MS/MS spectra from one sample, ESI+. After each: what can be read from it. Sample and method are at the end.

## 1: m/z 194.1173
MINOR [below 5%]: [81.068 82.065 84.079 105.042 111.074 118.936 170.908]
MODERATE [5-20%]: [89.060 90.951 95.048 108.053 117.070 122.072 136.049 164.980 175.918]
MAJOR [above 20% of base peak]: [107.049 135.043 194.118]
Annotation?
Composition C11H16NO2+; not identified further. This scan alone may not settle the call. Retention 2.3 min.
Peak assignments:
- m/z 194.118 precursor
- m/z 135.043 C8H7O2+ (loss of C3H9N)
- m/z 117.070 C9H9+ (loss of C2H7NO2)
- m/z 107.049 C7H7O+ (loss of C4H9NO)

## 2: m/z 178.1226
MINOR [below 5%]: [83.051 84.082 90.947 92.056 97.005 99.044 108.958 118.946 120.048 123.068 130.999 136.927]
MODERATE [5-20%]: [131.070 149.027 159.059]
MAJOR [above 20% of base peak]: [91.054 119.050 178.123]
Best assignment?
Composition C11H16NO+; not identified further. This scan alone may not settle the call. Retention 2.3 min.
Peak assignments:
- m/z 178.123 precursor
- m/z 91.054 C7H7+ (loss of C4H9NO)

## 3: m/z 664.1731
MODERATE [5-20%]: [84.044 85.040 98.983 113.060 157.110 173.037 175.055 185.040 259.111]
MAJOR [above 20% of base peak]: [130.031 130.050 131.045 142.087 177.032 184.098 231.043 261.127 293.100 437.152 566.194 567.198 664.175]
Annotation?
Neutral losses: H3PO4 to 566.194. By mass alone: 142.087 C7H12NO2+, 130.050 C5H8NO3+, 85.040 C3H5N2O+, 84.044 C4H6NO+. Retention 2.3 min.

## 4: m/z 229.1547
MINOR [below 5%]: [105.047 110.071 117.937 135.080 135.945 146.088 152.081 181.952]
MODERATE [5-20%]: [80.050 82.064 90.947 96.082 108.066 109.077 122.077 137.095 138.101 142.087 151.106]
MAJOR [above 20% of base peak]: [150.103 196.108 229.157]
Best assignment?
Likely formula C11H20N2O3 ([M+H]+, ion C11H21N2O3+). Likely class: Carboxylic acids and derivatives. This scan alone may not settle the call. Retention 2.3 min.
Peak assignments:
- m/z 229.157 precursor
- m/z 196.108 C11H16O3+•
- m/z 150.103 C10H14O+•
- m/z 142.087 C7H12NO2+ (loss of C4H9NO)
- m/z 109.077 C6H9N2+
- m/z 108.066 C3H10NO3+
- m/z 82.064 C5H8N+
- m/z 80.050 C5H6N+
Possible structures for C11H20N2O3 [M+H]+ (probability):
- H-Ile-Pro-OH, CCC(C)C(N)C(=O)N1CCCC1C(=O)O: 8%
- Leucylproline, CC(C)CC(N)C(=O)N1CCCC1C(=O)O: 5%
- none of these: 87%

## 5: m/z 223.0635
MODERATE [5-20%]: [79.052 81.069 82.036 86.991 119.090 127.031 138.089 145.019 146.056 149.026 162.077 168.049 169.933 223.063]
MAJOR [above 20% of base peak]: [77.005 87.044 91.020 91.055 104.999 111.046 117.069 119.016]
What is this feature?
Best ion formula, uncertain: C8H15O5S+. Retention 2.4 min.
Peak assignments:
- m/z 223.063 precursor
- m/z 149.026 C5H9O3S+ (loss of C3H6O2)
- m/z 119.016 C4H7O2S+
- m/z 104.999 C3H5O2S+
- m/z 91.020 C3H7OS+
- m/z 87.044 C4H7O2+
- m/z 81.069 C6H9+
- m/z 77.005 C2H5OS+
Possible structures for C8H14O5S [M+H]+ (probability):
- methyl 3-(3-methoxy-3-oxopropyl)sulfinylpropanoate, COC(=O)CCS(=O)CCC(=O)OC: 22%
- 3-hydroxy-4-(3-methoxy-3-oxopropyl)sulfanylbutanoic acid, COC(=O)CCSCC(O)CC(=O)O: 3%
- none of these: 75%

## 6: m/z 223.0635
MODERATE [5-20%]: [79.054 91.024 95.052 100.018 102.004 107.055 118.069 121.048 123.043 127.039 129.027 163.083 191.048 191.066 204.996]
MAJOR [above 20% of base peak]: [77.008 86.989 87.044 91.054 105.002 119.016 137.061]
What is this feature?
Best ion formula, uncertain: C8H15O5S+. Retention 2.4 min.
Peak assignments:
- m/z 127.039 C6H7O3+ (loss of C2H8O2S)
- m/z 123.043 C7H7O2+
- m/z 119.016 C4H7O2S+
- m/z 91.054 C7H7+
- m/z 87.044 C4H7O2+
- m/z 86.989 C3H3OS+
- m/z 79.054 C6H7+
Possible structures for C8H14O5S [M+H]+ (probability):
- methyl 3-(3-methoxy-3-oxopropyl)sulfinylpropanoate, COC(=O)CCS(=O)CCC(=O)OC: 22%
- none of these: 78%

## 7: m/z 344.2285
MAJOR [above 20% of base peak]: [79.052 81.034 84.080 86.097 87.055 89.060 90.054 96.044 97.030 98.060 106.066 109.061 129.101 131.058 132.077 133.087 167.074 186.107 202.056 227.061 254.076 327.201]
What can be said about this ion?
Best ion formula, uncertain: C14H34NO8+. This scan alone may not settle the call. Retention 2.4 min.
Peak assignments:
- m/z 327.201 C14H31O8+ (loss of NH3)
- m/z 202.056 C4H12NO8+
- m/z 133.087 C6H13O3+
- m/z 89.060 C4H9O2+
- m/z 81.034 C5H5O+

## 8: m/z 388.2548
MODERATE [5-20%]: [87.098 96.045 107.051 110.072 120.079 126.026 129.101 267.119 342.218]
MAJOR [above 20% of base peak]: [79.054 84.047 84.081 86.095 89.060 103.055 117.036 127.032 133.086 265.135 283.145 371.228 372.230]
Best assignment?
Best ion formula, uncertain: C16H38NO9+. This scan alone may not settle the call. Retention 2.4 min.

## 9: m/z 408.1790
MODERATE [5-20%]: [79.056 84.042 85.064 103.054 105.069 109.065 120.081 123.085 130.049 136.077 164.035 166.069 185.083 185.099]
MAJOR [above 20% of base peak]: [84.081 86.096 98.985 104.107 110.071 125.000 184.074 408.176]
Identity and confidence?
Best ion formula, uncertain: C17H31NO8P+. Retention 2.4 min.
Peak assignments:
- m/z 408.176 precursor
- m/z 185.083 C12H11NO+•
- m/z 164.035 C8H6NO3+
- m/z 130.049 C5H8NO3+
- m/z 125.000 C2H6O4P+
- m/z 120.081 C8H10N+
- m/z 109.065 C7H9O+
- m/z 105.069 C8H9+
- m/z 104.107 C5H14NO+
- m/z 103.054 C8H7+
- m/z 98.985 H4O4P+
- m/z 86.096 C5H12N+
- m/z 85.064 C5H9O+
- m/z 84.081 C5H10N+

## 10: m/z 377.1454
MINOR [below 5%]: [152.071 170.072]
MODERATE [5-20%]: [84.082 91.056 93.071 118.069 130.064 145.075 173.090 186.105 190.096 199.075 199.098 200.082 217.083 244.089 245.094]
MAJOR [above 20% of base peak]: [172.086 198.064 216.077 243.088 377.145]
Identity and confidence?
Likely Riboflavin, Cc1cc2nc3c(=O)[nH]c(=O)nc-3n(CC(O)C(O)C(O)CO)c2cc1C (C17H20N4O6, [M+H]+). Likely class: Pteridines and derivatives. Retention 2.4 min.
Peak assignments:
- m/z 377.145 precursor
- m/z 216.077 C11H10N3O2+
- m/z 200.082 C11H10N3O+
- m/z 199.075 C13H11O2+
- m/z 198.064 C8H10N2O4+•
- m/z 172.086 C10H10N3+
- m/z 170.072 C10H8N3+
- m/z 152.071 C8H10NO2+
- m/z 145.075 C9H9N2+
- m/z 130.064 C9H8N+
- m/z 93.071 C7H9+
Possible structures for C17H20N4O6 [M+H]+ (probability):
- Riboflavin, Cc1cc2nc3c(=O)[nH]c(=O)nc-3n(CC(O)C(O)C(O)CO)c2cc1C: 85%
- none of these: 15%

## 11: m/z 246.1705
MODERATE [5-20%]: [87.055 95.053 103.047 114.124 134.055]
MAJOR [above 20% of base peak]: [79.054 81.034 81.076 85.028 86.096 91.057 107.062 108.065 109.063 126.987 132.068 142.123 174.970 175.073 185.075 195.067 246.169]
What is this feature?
Best ion formula, uncertain: C12H24NO4+. Some main peaks are unassigned, so the spectrum may be mixed. Retention 2.4 min.

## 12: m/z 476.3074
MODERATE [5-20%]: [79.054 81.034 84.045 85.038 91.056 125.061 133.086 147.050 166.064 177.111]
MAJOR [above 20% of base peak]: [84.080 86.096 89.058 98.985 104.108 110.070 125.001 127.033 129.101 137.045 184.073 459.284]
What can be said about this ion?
Tentative formulas, best first: C24H43N3NaO5+ (84% of fragment height). By mass alone: 133.086 C6H13O3+, 104.108 C5H14NO+, 86.096 C5H12N+, 84.080 C5H10N+, 84.045 C4H6NO+, 81.034 C5H5O+, 79.054 C6H7+. Retention 2.5 min.

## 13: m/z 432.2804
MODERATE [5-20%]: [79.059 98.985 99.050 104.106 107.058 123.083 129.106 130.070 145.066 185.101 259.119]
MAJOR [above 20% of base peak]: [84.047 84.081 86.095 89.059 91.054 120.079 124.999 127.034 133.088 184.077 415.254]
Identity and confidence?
Neutral losses: NH3 to 415.254. By mass alone: 104.106 C5H14NO+, 91.054 C7H7+, 89.059 C4H9O2+, 84.081 C5H10N+. Retention 2.5 min.

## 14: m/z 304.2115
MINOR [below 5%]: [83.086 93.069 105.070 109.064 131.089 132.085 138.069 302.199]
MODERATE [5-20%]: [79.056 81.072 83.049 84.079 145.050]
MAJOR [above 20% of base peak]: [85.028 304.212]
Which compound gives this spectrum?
Composition C15H30NO5+; not identified further. This scan alone may not settle the call. Retention 2.5 min.
Peak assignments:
- m/z 304.212 precursor
- m/z 145.050 C6H9O4+
- m/z 105.070 C8H9+
- m/z 93.069 C7H9+
- m/z 85.028 C4H5O2+
- m/z 83.049 C5H7O+

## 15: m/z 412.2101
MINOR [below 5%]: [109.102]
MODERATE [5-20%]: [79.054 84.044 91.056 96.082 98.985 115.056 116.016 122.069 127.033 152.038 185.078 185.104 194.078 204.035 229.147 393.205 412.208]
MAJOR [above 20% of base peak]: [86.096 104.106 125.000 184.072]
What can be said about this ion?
A weak lead: LPC 9:1;O, C17H34NO8P, [M+H]+. Retention 2.5 min.
Peak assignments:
- m/z 412.208 precursor
- m/z 184.072 C5H15NO4P+
- m/z 125.000 C2H6O4P+
- m/z 104.106 C5H14NO+
- m/z 98.985 H4O4P+
- m/z 86.096 C5H12N+
- m/z 84.044 C4H6NO+
- m/z 79.054 C6H7+

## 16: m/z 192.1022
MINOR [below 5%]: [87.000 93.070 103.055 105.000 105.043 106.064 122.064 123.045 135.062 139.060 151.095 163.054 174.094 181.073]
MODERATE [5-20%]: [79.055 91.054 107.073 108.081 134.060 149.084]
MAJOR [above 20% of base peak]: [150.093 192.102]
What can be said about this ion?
Composition C11H14NO2+; not identified further. This scan alone may not settle the call. Retention 2.5 min.
Peak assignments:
- m/z 192.102 precursor
- m/z 149.084 C9H11NO+•
- m/z 134.060 C8H8NO+ (loss of C3H6O)
- m/z 108.081 C7H10N+ (loss of C4H4O2)
- m/z 107.073 C7H9N+•
- m/z 106.064 C7H8N+ (loss of C4H6O2)
- m/z 103.055 C8H7+ (loss of C3H7NO2)
- m/z 93.070 C7H9+ (loss of C4H5NO2)
- m/z 91.054 C7H7+
- m/z 79.055 C6H7+

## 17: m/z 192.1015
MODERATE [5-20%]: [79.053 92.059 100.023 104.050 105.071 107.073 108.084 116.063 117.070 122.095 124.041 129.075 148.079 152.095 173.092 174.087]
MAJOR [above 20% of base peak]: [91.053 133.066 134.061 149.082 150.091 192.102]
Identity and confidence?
Composition C11H14NO2+; not identified further. This scan alone may not settle the call. Retention 2.6 min.

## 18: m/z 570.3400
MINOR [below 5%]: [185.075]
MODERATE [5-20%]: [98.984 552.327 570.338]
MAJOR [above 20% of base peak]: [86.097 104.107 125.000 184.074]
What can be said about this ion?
By mass alone: 104.107 C5H14NO+, 86.097 C5H12N+. Retention 2.6 min.

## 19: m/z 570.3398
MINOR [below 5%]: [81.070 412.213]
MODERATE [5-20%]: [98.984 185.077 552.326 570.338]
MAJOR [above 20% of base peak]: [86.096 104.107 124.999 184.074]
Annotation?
Tentative formulas, best first: C31H49NNaO7+ (91% of fragment height). By mass alone: 104.107 C5H14NO+, 86.096 C5H12N+. Retention 2.6 min.

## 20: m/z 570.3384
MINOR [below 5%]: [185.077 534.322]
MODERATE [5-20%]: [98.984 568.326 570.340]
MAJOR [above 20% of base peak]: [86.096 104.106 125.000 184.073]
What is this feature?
Tentative formulas, best first: C26H53NO10P+ (86% of fragment height); C31H49NNaO7+ (84% of fragment height). If right, neutral C26H52NO10P, [M+H]+. Assuming C26H53NO10P+: peaks explained: 184.073 C5H15NO4P+, 125.000 C2H6O4P+, 104.106 C5H14NO+, 98.984 H4O4P+, 86.096 C5H12N+. Retention 2.7 min.

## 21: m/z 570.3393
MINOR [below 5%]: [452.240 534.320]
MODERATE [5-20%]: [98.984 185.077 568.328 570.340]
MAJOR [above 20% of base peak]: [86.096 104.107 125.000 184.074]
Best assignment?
By mass alone: 104.107 C5H14NO+, 86.096 C5H12N+. Retention 2.7 min.

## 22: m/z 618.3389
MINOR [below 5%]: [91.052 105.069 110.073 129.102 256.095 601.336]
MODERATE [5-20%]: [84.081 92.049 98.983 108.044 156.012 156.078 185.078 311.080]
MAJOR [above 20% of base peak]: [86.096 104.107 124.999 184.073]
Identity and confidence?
A weak lead: PC 22:4;O2, C30H52NO10P, [M+H]+. Retention 2.7 min.
Peak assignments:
- m/z 311.080 C17H13NO5+•
- m/z 184.073 C5H15NO4P+
- m/z 156.078 C4H15NO3P+
- m/z 124.999 C2H6O4P+
- m/z 108.044 C6H6NO+
- m/z 105.069 C8H9+
- m/z 104.107 C5H14NO+
- m/z 98.983 H4O4P+
- m/z 92.049 C6H6N+
- m/z 86.096 C5H12N+
- m/z 84.081 C5H10N+

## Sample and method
Instrument: maXis
Run details: run type: pooled QC
Title: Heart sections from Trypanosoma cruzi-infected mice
